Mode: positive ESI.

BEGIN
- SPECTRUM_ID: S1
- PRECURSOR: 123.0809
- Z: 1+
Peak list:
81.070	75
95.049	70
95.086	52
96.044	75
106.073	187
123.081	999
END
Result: Likely formula C8H10O ([M+H]+, ion C8H11O+). RT 4.2 min.

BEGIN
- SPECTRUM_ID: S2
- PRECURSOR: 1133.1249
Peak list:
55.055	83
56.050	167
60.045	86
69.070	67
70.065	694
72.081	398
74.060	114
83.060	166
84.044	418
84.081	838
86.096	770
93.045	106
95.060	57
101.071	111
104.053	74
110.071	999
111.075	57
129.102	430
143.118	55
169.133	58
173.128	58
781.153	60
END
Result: By mass alone: 143.118 C7H15N2O+, 129.102 C6H13N2O+, 110.071 C5H8N3+, 101.071 C4H9N2O+, 95.060 C5H7N2+, 93.045 C5H5N2+, 86.096 C5H12N+, 84.081 C5H10N+, 84.044 C4H6NO+, 83.060 C4H7N2+, 74.060 C3H8NO+, 72.081 C4H10N+, 70.065 C4H8N+, 69.070 C5H9+, 60.045 C2H6NO+, 56.050 C3H6N+, 55.055 C4H7+. Possible markers: 110.071 (histidine immonium), 86.096 (leucine or isoleucine immonium), 84.081 (lysine or pipecolate immonium). RT 4.2 min.

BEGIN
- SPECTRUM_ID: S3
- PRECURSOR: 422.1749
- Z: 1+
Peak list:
67.054	48 = C5H7+
70.065	57 = C4H8N+
70.993	39
86.096	39
94.065	89 = C6H8N+
120.081	80 = C8H10N+
121.089	33
122.060	336 = C7H8NO+
128.094	32
138.091	104 = C8H12NO+
180.102	999 = C10H14NO2+
254.874	34
301.155	724 = C17H21N2O3+
321.729	38
379.360	36
END
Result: Ion formula probably C20H28N3O5S+. Confidence 0.62. RT 4.4 min.

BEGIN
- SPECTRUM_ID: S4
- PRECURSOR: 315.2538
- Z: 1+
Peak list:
55.054	134 = C4H7+
57.070	100 = C4H9+
69.034	94 = C4H5O+
69.070	289 = C5H9+
79.054	89 = C6H7+
81.070	277 = C6H9+
93.070	288 = C7H9+
95.086	137 = C7H11+
97.065	139 = C6H9O+
97.101	205 = C7H13+
105.071	80 = C8H9+
121.101	518 = C9H13+
133.065	768 = C9H9O+
133.075	111
139.112	558 = C9H15O+
159.092	568
184.087	478
185.117	115 = C10H17O3+
203.128	999 = C10H19O4+
258.087	250
259.190	512 = C14H27O4+ (loss of C4H8)
283.083	132
END
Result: Tentatively Dibutyl sebacate, CCCCOC(=O)CCCCCCCCC(=O)OCCCC (C18H34O4, [M+H]+). Class: Fatty Acyls. Confidence 0.62. RT 4.4 min.
Chance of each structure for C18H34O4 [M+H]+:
Dibutyl sebacate, CCCCOC(=O)CCCCCCCCC(=O)OCCCC: 62%
1-O-butyl 10-O-(2-methylpropyl) decanedioate, CCCCOC(=O)CCCCCCCCC(=O)OCC(C)C: 10%
bis(2-methylpropyl) decanedioate, CC(C)COC(=O)CCCCCCCCC(=O)OCC(C)C: 4%
none of these: 24%

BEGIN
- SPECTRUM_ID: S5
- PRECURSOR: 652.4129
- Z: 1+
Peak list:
56.050	37
70.065	194
72.081	87
73.065	34
84.044	64
84.081	117
86.096	131
87.044	197 = C4H7O2+
89.060	999 = C4H9O2+ (*CCOCCO)
129.102	94
131.070	37
133.086	633 = C6H13O3+ (*CCOCCOCCO)
175.095	35
177.112	266 = C8H17O4+ (*CCOCCOCCOCCO)
213.087	39
221.139	62 = C10H21O5+ (*CCOCCOCCOCCOCCO)
343.109	30
344.197	31
430.281	32
439.019	33
635.380	56
END
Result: [M+NH4]+ of C28H58O15, probably HO-PEG14-OH, OCCOCCOCCOCCOCCOCCOCCOCCOCCOCCOCCOCCOCCOCCO. Class: Organooxygen compounds. Confidence 0.82. RT 4.4 min.
Chance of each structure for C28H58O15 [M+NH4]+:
HO-PEG14-OH, OCCOCCOCCOCCOCCOCCOCCOCCOCCOCCOCCOCCOCCOCCO: 82%
none of these: 18%

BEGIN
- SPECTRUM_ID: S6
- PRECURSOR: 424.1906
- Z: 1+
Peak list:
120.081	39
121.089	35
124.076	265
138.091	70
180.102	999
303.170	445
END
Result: Tentative formulas, best first: C20H30N3O5S+ 0.51. The first would be C20H29N3O5S as [M+H]+. Under C20H30N3O5S+: assigned ions: 303.170 C17H23N2O3+, 180.102 C10H14NO2+, 138.091 C8H12NO+, 124.076 C7H10NO+. RT 4.5 min.

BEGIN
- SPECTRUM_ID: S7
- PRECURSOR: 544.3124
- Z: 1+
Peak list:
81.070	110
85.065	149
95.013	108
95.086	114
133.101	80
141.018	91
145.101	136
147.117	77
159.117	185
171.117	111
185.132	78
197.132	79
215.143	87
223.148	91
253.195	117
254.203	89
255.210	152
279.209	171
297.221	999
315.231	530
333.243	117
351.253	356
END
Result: Tentative formulas, best first: C27H46NO10+ 0.82. Under C27H46NO10+: fragments: 351.253 C21H35O4+, 333.243 C21H33O3+, 315.231 C21H31O2+, 297.221 C21H29O+, 255.210 C19H27+, 253.195 C19H25+, 223.148 C17H19+, 215.143 C15H19O+, 197.132 C15H17+, 185.132 C14H17+, 171.117 C13H15+, 159.117 C12H15+, 147.117 C11H15+, 145.101 C11H13+, 141.018 C6H5O4+, 133.101 C10H13+, 95.086 C7H11+, 95.013 C5H3O2+, 85.065 C5H9O+, 81.070 C6H9+. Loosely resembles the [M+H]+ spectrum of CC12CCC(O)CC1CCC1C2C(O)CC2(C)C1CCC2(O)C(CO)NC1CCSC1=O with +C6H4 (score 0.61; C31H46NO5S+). RT 4.5 min.

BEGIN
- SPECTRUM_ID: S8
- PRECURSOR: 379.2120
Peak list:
58.042	135
73.028	200 = C3H5O2+
87.044	96 = C4H7O2+
89.060	999
91.054	96 = C7H7+
93.070	89 = C7H9+
97.065	130 = C6H9O+
102.068	131
105.070	87 = C8H9+
121.065	674 = C8H9O+
123.080	124 = C8H11O+
133.086	407
145.101	113 = C11H13+
155.099	141
157.102	116 = C12H13+
177.112	284
267.172	110
279.174	90 = C20H23O+
307.168	86 = C21H23O2+ (loss of H8O4)
325.179	104 = C21H25O3+ (loss of 3 H2O)
343.190	135 = C21H27O4+ (loss of 2 H2O)
379.210	721 = C21H31O6+ precursor
END
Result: [M+H]+ of C21H30O6; a weak lead is 18-hydroxycortisol, CC12CCC(=O)C=C1CCC1C2C(O)CC2(CO)C1CCC2(O)C(=O)CO or something close to it. Class: Steroids and steroid derivatives. Confidence 0.68. RT 4.5 min.
Chance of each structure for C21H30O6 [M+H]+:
CC12CCC(=O)C=C1CCC1C2C(O)CC2(C)C1CCC2(O)C(=O)C(O)O: 15%
CC12CCC(=O)C=C1CCC1C2C(O)CC23COC(O)(CO)C2(O)CCC13: 13%
CC12CCC(=O)CC1=CCC1C2C(O)CC2(C)C1CC(O)C2(O)C(=O)CO: 7%
18-hydroxycortisol, CC12CCC(=O)C=C1CCC1C2C(O)CC2(CO)C1CCC2(O)C(=O)CO: 6%
CC12CCC(=O)C=C1CCC1C2C(O)(O)CC2(C)C1CCC2(O)C(=O)CO: 6%
none of these: 53%

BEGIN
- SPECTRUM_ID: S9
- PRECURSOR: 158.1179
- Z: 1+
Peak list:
55.935	126
56.050	459 = C3H6N+
69.070	200 = C5H9+ (loss of C3H7NO2)
70.065	97 = C4H8N+ (loss of C4H8O2)
72.937	52
86.096	395 = C5H12N+ (loss of C3H4O2)
90.948	34
102.055	249 = C4H8NO2+ (loss of C4H8)
112.112	999 = C7H14N+ (loss of CH2O2)
128.951	88
130.123	66 = C7H16NO+ (loss of CO)
146.961	57
153.956	36
158.118	179 = C8H16NO2+ precursor
END
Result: Likely formula C8H15NO2 ([M+H]+, ion C8H16NO2+). Confidence 0.85. RT 4.6 min.
Chance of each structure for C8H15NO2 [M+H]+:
2-(ethenylamino)-4-methylpentanoic acid, C=CNC(CC(C)C)C(=O)O: 13%
2-methyl-4-(2-methylpropyl)-1,3-oxazolidin-5-one, CC(C)CC1NC(C)OC1=O: 4%
none of these: 83%

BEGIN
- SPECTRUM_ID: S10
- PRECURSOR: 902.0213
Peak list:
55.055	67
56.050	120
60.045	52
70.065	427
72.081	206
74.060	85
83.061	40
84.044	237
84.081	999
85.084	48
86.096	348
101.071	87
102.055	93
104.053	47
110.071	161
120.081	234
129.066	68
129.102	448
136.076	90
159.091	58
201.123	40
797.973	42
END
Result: By mass alone: 159.091 C10H11N2+, 136.076 C8H10NO+, 129.102 C6H13N2O+, 129.066 C5H9N2O2+, 120.081 C8H10N+, 110.071 C5H8N3+, 102.055 C4H8NO2+, 101.071 C4H9N2O+, 86.096 C5H12N+, 84.081 C5H10N+, 84.044 C4H6NO+, 74.060 C3H8NO+, 72.081 C4H10N+, 70.065 C4H8N+, 60.045 C2H6NO+, 56.050 C3H6N+, 55.055 C4H7+. Possible markers: 120.081 (phenylalanine immonium), 110.071 (histidine immonium), 86.096 (leucine or isoleucine immonium). RT 4.6 min.

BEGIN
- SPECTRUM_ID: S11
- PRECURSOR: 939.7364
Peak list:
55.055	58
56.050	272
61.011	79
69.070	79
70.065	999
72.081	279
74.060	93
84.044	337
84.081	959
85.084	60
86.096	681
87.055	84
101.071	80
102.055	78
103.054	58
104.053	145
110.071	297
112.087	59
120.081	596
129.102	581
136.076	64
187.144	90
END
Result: By mass alone: 136.076 C8H10NO+, 129.102 C6H13N2O+, 120.081 C8H10N+, 112.087 C5H10N3+, 110.071 C5H8N3+, 103.054 C8H7+, 102.055 C4H8NO2+, 101.071 C4H9N2O+, 87.055 C3H7N2O+, 86.096 C5H12N+, 84.081 C5H10N+, 84.044 C4H6NO+, 74.060 C3H8NO+, 72.081 C4H10N+, 70.065 C4H8N+, 69.070 C5H9+, 56.050 C3H6N+, 55.055 C4H7+. Possible markers: 120.081 (phenylalanine immonium), 110.071 (histidine immonium), 86.096 (leucine or isoleucine immonium). RT 4.6 min.

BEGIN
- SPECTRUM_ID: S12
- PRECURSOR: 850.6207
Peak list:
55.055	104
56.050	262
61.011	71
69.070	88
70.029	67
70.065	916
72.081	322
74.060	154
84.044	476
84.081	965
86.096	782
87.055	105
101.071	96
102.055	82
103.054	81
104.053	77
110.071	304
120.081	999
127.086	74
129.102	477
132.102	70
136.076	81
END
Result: By mass alone: 136.076 C8H10NO+, 132.102 C6H14NO2+, 129.102 C6H13N2O+, 120.081 C8H10N+, 110.071 C5H8N3+, 103.054 C8H7+, 102.055 C4H8NO2+, 101.071 C4H9N2O+, 87.055 C3H7N2O+, 86.096 C5H12N+, 84.081 C5H10N+, 84.044 C4H6NO+, 74.060 C3H8NO+, 72.081 C4H10N+, 70.065 C4H8N+, 70.029 C3H4NO+, 69.070 C5H9+, 56.050 C3H6N+, 55.055 C4H7+. Possible markers: 120.081 (phenylalanine immonium), 110.071 (histidine immonium), 86.096 (leucine or isoleucine immonium). RT 4.6 min.

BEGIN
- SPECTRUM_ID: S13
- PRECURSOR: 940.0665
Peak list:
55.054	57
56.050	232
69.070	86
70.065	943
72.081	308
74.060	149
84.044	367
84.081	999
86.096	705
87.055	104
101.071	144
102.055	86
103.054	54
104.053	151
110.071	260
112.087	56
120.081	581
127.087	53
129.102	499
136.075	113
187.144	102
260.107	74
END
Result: By mass alone: 129.102 C6H13N2O+, 127.087 C6H11N2O+, 120.081 C8H10N+, 112.087 C5H10N3+, 110.071 C5H8N3+, 103.054 C8H7+, 102.055 C4H8NO2+, 101.071 C4H9N2O+, 87.055 C3H7N2O+, 86.096 C5H12N+, 84.081 C5H10N+, 84.044 C4H6NO+, 74.060 C3H8NO+, 72.081 C4H10N+, 70.065 C4H8N+, 69.070 C5H9+, 56.050 C3H6N+, 55.054 C4H7+. Possible markers: 120.081 (phenylalanine immonium), 110.071 (histidine immonium), 86.096 (leucine or isoleucine immonium). RT 4.7 min.

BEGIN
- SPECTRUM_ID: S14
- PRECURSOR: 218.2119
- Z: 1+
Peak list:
57.070	62 = C4H9+
70.065	116 = C4H8N+
71.086	28 = C5H11+
88.076	187 = C4H10NO+
102.091	54 = C5H12NO+
106.086	100 = C4H12NO2+
119.085	31
128.951	32
137.096	38
176.973	34
185.164	27
200.201	58 = C12H26NO+ (loss of H2O)
209.931	29
218.212	999 = C12H28NO2+ precursor
END
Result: Tentatively 2-[2-hydroxyethyl(octyl)amino]ethanol, CCCCCCCCN(CCO)CCO (C12H27NO2, [M+H]+). Class: Organonitrogen compounds. Confidence 0.57. RT 4.7 min.
Chance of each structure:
2-[2-hydroxyethyl(octyl)amino]ethanol, CCCCCCCCN(CCO)CCO as [M+H]+: 57%
Dodecanoic acid, CCCCCCCCCCCC(=O)O as [M+NH4]+: 7%
none of these: 36%

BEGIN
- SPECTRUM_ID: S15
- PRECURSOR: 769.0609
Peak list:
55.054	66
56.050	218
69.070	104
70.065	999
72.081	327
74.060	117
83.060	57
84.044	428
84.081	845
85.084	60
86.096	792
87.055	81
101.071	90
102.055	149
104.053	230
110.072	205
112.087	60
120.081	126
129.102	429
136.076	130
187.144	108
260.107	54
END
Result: By mass alone: 136.076 C8H10NO+, 129.102 C6H13N2O+, 120.081 C8H10N+, 112.087 C5H10N3+, 110.072 C5H8N3+, 102.055 C4H8NO2+, 101.071 C4H9N2O+, 87.055 C3H7N2O+, 86.096 C5H12N+, 84.081 C5H10N+, 84.044 C4H6NO+, 83.060 C4H7N2+, 74.060 C3H8NO+, 72.081 C4H10N+, 70.065 C4H8N+, 69.070 C5H9+, 56.050 C3H6N+, 55.054 C4H7+. Possible markers: 110.072 (histidine immonium), 86.096 (leucine or isoleucine immonium), 84.081 (lysine or pipecolate immonium). RT 4.7 min.

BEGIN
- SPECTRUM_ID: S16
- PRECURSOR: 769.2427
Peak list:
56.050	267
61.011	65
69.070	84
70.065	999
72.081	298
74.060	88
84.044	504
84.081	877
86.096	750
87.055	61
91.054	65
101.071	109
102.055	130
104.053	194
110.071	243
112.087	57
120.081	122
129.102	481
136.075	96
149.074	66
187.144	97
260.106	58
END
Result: By mass alone: 129.102 C6H13N2O+, 120.081 C8H10N+, 112.087 C5H10N3+, 110.071 C5H8N3+, 102.055 C4H8NO2+, 101.071 C4H9N2O+, 91.054 C7H7+, 87.055 C3H7N2O+, 86.096 C5H12N+, 84.081 C5H10N+, 84.044 C4H6NO+, 74.060 C3H8NO+, 72.081 C4H10N+, 70.065 C4H8N+, 69.070 C5H9+, 56.050 C3H6N+. Possible markers: 110.071 (histidine immonium), 86.096 (leucine or isoleucine immonium), 84.081 (lysine or pipecolate immonium). RT 4.7 min.

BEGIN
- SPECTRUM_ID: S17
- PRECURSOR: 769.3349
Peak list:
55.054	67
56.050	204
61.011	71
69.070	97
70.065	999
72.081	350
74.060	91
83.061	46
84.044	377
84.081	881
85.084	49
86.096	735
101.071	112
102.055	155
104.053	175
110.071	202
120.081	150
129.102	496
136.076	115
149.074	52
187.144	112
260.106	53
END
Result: By mass alone: 136.076 C8H10NO+, 129.102 C6H13N2O+, 120.081 C8H10N+, 110.071 C5H8N3+, 102.055 C4H8NO2+, 101.071 C4H9N2O+, 86.096 C5H12N+, 84.081 C5H10N+, 84.044 C4H6NO+, 74.060 C3H8NO+, 72.081 C4H10N+, 70.065 C4H8N+, 69.070 C5H9+, 56.050 C3H6N+, 55.054 C4H7+. Possible markers: 120.081 (phenylalanine immonium), 110.071 (histidine immonium), 86.096 (leucine or isoleucine immonium). RT 4.7 min.

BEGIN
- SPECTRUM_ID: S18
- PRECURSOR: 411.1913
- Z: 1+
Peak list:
72.081	74 = C4H10N+
89.038	34
89.107	46 = C4H13N2+
91.054	50 = C7H7+ benzyl/tropylium
117.033	221 = C8H5O+
119.049	103 = C8H7O+ (*C=Cc1ccc(O)cc1)
145.028	612 = C9H5O2+
147.044	551 = C9H7O2+ coumaroyl acylium
149.060	64 = C9H9O2+
177.055	999 = C10H9O3+ feruloyl acylium
218.117	49 = C13H16NO2+ (*CCCCNC(=O)C=Cc1ccc(O)cc1)
235.144	300 = C13H19N2O2+ (*NCCCCNC(=O)C=Cc1ccc(O)cc1)
248.127	33
265.154	230 = C14H21N2O3+
347.191	40
411.191	111 = C23H27N2O5+ precursor
END
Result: [M+H]+ of C23H26N2O5, probably COc1cc(C=CC(=O)NCCCCNC(=O)C=Cc2ccc(O)cc2)ccc1O. Class: Cinnamic acids and derivatives. Confidence 0.73. RT 4.7 min.
Chance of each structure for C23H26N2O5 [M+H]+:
COc1cc(C=CC(=O)NCCCCNC(=O)C=Cc2ccc(O)cc2)ccc1O: 73%
Coumaroyl feruloylputrescine, COc1cc(C=CC(=O)N(CCCCN)C(=O)C=Cc2ccc(O)cc2)ccc1O: 4%
none of these: 23%

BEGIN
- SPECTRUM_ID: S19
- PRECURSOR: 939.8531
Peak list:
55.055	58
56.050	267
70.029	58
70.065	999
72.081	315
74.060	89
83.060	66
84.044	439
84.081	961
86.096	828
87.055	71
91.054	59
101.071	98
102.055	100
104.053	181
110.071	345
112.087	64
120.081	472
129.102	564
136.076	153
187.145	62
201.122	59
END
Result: By mass alone: 129.102 C6H13N2O+, 120.081 C8H10N+, 112.087 C5H10N3+, 110.071 C5H8N3+, 102.055 C4H8NO2+, 101.071 C4H9N2O+, 91.054 C7H7+, 87.055 C3H7N2O+, 86.096 C5H12N+, 84.081 C5H10N+, 84.044 C4H6NO+, 83.060 C4H7N2+, 74.060 C3H8NO+, 72.081 C4H10N+, 70.065 C4H8N+, 70.029 C3H4NO+, 56.050 C3H6N+, 55.055 C4H7+. Possible markers: 120.081 (phenylalanine immonium), 110.071 (histidine immonium), 86.096 (leucine or isoleucine immonium). RT 4.8 min.

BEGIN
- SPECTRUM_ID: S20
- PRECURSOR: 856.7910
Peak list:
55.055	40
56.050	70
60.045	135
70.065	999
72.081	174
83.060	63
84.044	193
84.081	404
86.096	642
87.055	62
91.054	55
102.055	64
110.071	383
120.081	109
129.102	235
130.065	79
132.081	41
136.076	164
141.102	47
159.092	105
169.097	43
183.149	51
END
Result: By mass alone: 159.092 C10H11N2+, 136.076 C8H10NO+, 130.065 C9H8N+, 129.102 C6H13N2O+, 120.081 C8H10N+, 110.071 C5H8N3+, 102.055 C4H8NO2+, 91.054 C7H7+, 87.055 C3H7N2O+, 86.096 C5H12N+, 84.081 C5H10N+, 84.044 C4H6NO+, 83.060 C4H7N2+, 72.081 C4H10N+, 70.065 C4H8N+, 60.045 C2H6NO+, 56.050 C3H6N+. Possible markers: 136.076 (tyrosine immonium), 110.071 (histidine immonium), 86.096 (leucine or isoleucine immonium). RT 4.8 min.

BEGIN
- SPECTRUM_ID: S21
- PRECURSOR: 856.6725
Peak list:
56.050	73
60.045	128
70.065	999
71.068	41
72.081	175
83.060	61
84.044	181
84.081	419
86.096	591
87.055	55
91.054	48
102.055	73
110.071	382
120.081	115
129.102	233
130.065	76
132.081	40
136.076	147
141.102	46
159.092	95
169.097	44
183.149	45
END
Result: By mass alone: 159.092 C10H11N2+, 136.076 C8H10NO+, 130.065 C9H8N+, 129.102 C6H13N2O+, 120.081 C8H10N+, 110.071 C5H8N3+, 102.055 C4H8NO2+, 87.055 C3H7N2O+, 86.096 C5H12N+, 84.081 C5H10N+, 84.044 C4H6NO+, 83.060 C4H7N2+, 72.081 C4H10N+, 70.065 C4H8N+, 60.045 C2H6NO+, 56.050 C3H6N+. Possible markers: 110.071 (histidine immonium), 86.096 (leucine or isoleucine immonium), 84.081 (lysine or pipecolate immonium). RT 4.8 min.

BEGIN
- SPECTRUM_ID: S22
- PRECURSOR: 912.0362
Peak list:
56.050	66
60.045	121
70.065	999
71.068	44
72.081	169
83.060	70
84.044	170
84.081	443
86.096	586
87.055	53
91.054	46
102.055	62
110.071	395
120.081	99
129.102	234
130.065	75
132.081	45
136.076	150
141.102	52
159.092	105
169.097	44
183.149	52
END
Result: By mass alone: 159.092 C10H11N2+, 141.102 C7H13N2O+, 136.076 C8H10NO+, 130.065 C9H8N+, 129.102 C6H13N2O+, 120.081 C8H10N+, 110.071 C5H8N3+, 102.055 C4H8NO2+, 87.055 C3H7N2O+, 86.096 C5H12N+, 84.081 C5H10N+, 84.044 C4H6NO+, 83.060 C4H7N2+, 72.081 C4H10N+, 70.065 C4H8N+, 60.045 C2H6NO+, 56.050 C3H6N+. Possible markers: 110.071 (histidine immonium), 86.096 (leucine or isoleucine immonium), 84.081 (lysine or pipecolate immonium). RT 4.8 min.

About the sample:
Organism or sample type: Mus musculus
Mass spectrometer: Q Exactive
Study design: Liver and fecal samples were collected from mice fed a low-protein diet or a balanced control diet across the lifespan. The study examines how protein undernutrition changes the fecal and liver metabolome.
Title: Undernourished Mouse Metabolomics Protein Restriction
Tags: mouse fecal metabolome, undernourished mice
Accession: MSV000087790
